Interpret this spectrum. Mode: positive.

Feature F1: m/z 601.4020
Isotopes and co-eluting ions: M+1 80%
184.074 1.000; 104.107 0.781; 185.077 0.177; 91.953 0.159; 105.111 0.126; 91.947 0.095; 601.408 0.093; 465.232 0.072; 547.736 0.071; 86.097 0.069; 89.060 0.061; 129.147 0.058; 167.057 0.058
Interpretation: A weak lead: LPC 24:4, C32H58NO7P, [M+H]+. The selected precursor is its M+1 isotope peak. Retention 3.9 min. Energy setting: 27.5.

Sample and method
Species: Mus musculus
MS platform: Thermo Q Exactive Orbitrap
Material: blood plasma
Medium: control diet
Treatment: dimethyl fumarate
Sample metadata: diet: ctrl; sample source: Plasma; chromatography: Reversed phase; Thermo Acclaim C30 (150 x 2.1mm,3um)
Data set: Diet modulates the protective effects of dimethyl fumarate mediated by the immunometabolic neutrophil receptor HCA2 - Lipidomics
